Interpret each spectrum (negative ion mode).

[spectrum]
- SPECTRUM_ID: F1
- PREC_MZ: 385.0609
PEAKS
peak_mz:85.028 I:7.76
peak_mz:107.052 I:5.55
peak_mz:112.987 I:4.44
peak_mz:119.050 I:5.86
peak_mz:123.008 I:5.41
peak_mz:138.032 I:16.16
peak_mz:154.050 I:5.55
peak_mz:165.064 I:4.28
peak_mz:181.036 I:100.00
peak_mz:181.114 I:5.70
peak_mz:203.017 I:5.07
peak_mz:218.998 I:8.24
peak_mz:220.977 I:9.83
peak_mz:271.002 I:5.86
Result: Composition C12H10N8NaO6-; not identified further. This ion alone may not settle the call. Eluted at 103 s. CE 15.

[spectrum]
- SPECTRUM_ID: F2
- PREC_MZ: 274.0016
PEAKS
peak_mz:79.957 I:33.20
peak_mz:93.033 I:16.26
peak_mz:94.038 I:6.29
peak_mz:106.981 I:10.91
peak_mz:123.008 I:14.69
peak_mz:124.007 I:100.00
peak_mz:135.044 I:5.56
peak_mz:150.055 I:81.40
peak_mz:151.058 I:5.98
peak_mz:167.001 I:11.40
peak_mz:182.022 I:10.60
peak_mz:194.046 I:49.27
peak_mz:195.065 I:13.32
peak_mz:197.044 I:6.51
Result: Composition C9H8NO7S-; not identified further. Confidence 0.97. Eluted at 117 s. CE 15.
Peak formulas, by exact mass: 194.046 = C9H8NO4- loss of SO3 | 150.055 = C8H8NO2- loss of CO5S | 135.044 = C8H7O2- loss of CHNO5S | 106.981 = C2H3O3S- loss of C7H5NO4

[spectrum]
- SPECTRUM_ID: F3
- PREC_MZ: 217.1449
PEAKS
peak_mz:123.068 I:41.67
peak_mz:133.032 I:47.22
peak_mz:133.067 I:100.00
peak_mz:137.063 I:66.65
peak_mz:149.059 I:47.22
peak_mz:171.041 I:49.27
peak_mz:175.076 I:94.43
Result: Tentative composition C11H21O4-. Much of the strong signal is not assigned to this ion. Eluted at 207 s. CE 15.

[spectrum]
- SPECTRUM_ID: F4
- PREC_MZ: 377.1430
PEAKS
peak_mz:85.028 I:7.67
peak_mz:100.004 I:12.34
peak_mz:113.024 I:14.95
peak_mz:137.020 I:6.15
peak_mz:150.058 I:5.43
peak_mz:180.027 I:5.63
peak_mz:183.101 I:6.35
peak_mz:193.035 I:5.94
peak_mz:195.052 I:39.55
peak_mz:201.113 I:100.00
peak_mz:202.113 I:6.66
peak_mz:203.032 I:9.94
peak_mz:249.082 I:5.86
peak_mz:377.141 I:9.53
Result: Ion C16H25O10-, likely [M-H]- of C16H26O10; structure open. A better scan would help confirm this. Confidence 0.71. Eluted at 118 s. CE 15.
Peak formulas, by exact mass: 201.113 = C10H17O4- loss of C6H8O6 | 195.052 = C6H11O7- loss of C10H14O3 | 193.035 = C6H9O7- loss of C10H16O3 | 183.101 = C10H15O3- loss of C6H10O7 | 113.024 = C5H5O3-

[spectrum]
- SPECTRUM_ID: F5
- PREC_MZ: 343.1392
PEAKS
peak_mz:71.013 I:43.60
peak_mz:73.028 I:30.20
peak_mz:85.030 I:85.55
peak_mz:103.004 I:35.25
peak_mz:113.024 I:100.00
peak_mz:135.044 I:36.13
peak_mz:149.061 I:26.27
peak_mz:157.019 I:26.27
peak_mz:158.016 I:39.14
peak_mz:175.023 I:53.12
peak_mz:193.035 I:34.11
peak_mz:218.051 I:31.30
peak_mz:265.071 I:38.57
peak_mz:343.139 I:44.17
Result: Tentative composition C16H23O8-. Confidence 0.69. Eluted at 161 s. CE 15.
Peak formulas, by exact mass: 343.139 = C16H23O8- (precursor) | 265.071 = C13H13O6- loss of C3H10O2 | 193.035 = C6H9O7- loss of C10H14O | 149.061 = C9H9O2- loss of C7H14O6 | 135.044 = C8H7O2- | 113.024 = C5H5O3- | 103.004 = C3H3O4- | 85.030 = C4H5O2- | 73.028 = C3H5O2- | 71.013 = C3H3O2-

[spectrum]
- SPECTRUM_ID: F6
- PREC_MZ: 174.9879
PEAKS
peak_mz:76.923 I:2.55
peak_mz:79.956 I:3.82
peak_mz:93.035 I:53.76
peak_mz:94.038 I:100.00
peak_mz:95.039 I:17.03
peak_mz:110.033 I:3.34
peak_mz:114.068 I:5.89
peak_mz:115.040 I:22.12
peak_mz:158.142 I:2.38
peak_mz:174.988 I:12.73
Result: Tentative composition C6H5O4S-. The selected precursor is its M+2 isotope peak. Eluted at 137 s. CE 15.

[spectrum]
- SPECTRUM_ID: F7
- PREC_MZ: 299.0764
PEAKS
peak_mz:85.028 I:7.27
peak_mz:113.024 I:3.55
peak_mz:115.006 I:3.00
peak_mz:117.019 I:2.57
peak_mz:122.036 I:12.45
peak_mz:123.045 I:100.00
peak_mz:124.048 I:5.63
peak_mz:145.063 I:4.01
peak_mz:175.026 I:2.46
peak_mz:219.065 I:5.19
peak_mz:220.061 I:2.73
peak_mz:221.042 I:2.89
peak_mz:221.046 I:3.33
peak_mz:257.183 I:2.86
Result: Ion C13H15O8-, likely [M-H]- of C13H16O8; structure open. Confidence 0.82. Eluted at 158 s. CE 15.
Peak formulas, by exact mass: 219.065 = C12H11O4- loss of CH4O4 | 123.045 = C7H7O2- loss of C6H8O6 | 85.028 = C4H5O2-
Structure candidates for C13H16O8 [M-H]-, most likely first: 0.20 Cc1ccc(O)c(OC2OC(C(=O)O)C(O)C(O)C2O)c1 | 0.06 4-Methylcatechol 1-glucuronide, Cc1ccc(OC2OC(C(=O)O)C(O)C(O)C2O)c(O)c1 | 0.74 not listed

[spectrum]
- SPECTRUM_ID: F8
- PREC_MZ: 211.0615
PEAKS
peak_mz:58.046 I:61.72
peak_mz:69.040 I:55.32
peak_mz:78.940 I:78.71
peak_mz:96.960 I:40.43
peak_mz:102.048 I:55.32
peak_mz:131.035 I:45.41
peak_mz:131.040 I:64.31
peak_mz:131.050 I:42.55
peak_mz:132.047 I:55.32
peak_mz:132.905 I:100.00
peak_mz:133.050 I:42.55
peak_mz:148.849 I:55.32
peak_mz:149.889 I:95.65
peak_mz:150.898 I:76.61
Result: Tentative composition C10H11O5-. A better scan would help confirm this. Much of the strong signal is not assigned to this ion. Eluted at 202 s. CE 15.

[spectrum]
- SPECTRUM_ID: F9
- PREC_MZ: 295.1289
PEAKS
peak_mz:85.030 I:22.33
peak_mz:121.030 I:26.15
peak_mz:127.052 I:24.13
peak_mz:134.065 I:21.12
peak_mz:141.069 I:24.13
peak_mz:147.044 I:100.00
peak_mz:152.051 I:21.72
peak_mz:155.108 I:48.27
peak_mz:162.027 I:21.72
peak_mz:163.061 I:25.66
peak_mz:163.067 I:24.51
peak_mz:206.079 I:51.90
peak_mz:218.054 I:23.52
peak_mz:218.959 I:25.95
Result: Composition C14H19N2O5-; not identified further. A better scan would help confirm this. Eluted at 151 s. CE 15.

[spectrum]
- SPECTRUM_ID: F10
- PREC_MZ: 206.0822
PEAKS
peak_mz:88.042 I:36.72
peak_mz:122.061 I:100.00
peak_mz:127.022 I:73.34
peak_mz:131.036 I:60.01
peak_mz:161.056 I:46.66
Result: Ion C11H12NO3-, likely [M-H]- of C11H13NO3; structure open. Much of the strong signal is not assigned to this ion. Eluted at 195 s. CE 15.

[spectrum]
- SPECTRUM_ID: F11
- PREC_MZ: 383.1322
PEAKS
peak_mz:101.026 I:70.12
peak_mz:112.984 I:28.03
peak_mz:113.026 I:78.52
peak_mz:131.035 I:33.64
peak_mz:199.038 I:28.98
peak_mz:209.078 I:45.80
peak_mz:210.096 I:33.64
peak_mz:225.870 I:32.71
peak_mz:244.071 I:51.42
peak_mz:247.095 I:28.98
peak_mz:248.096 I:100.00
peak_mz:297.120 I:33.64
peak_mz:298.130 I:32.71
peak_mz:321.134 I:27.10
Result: Tentative composition C16H24NaO9-. This ion alone may not settle the call. Much of the strong signal is not assigned to this ion. Eluted at 215 s. CE 15.

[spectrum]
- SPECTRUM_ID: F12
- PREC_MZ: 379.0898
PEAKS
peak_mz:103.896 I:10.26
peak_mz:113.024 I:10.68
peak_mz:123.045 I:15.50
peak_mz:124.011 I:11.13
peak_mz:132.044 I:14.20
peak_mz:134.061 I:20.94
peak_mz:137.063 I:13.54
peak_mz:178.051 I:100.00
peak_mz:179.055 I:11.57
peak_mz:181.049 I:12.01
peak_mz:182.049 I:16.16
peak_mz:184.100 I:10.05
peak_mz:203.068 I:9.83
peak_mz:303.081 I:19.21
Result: Ion C18H14F3N2O4-, likely [M-H]- of C18H15F3N2O4; structure open. Class: Benzene and substituted derivatives. A better scan would help confirm this. Confidence 0.92. Eluted at 150 s. CE 15.
Peak formulas, by exact mass: 303.081 = C15H12FN2O4- loss of C3H2F2 | 181.049 = C7H8F3O2- loss of C11H6N2O2 | 123.045 = C7H7O2- | 113.024 = C5H5O3-

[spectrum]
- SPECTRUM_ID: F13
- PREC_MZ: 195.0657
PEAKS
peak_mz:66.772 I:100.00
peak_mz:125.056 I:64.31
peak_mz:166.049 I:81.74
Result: Tentative composition C10H11O4-. A better scan would help confirm this. Much of the strong signal is not assigned to this ion. Eluted at 183 s. CE 15.

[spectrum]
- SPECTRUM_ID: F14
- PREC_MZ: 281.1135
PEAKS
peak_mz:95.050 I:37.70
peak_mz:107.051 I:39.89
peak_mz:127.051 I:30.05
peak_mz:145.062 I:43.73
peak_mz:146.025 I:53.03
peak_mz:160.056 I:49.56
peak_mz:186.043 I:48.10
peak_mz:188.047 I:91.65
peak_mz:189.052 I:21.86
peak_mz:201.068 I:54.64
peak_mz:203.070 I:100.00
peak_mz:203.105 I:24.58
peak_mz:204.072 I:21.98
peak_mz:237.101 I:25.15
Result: Ion C13H17N2O5-, likely [M-H]- of C13H18N2O5; structure open. Class: Carboxylic acids and derivatives. A better scan would help confirm this. Confidence 0.91. Eluted at 187 s. CE 15.
Peak formulas, by exact mass: 203.070 = C12H11O3- loss of CH6N2O2 | 201.068 = C11H9N2O2- loss of C2H8O3 | 145.062 = C5H9N2O3- loss of C8H8O2 | 127.051 = C5H7N2O2- loss of C8H10O3 | 107.051 = C7H7O- loss of C6H10N2O4 | 95.050 = C6H7O- loss of C7H10N2O4
Structure candidates for C13H18N2O5 [M-H]-, most likely first: 0.45 COc1cc(CNC(CCC(N)=O)C(=O)O)ccc1O | 0.11 NC(=O)CCC(NCCc1ccc(O)c(O)c1)C(=O)O | 0.04 NC(CCC(=O)NCCc1ccc(O)c(O)c1)C(=O)O | 0.40 not listed

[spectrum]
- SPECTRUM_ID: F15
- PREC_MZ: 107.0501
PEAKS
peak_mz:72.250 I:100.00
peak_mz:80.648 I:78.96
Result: Tentative composition C7H7O-. A better scan would help confirm this. Much of the strong signal is not assigned to this ion. Eluted at 182 s. CE 15.

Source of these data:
Instrument: Waters SYNAPT G2-S
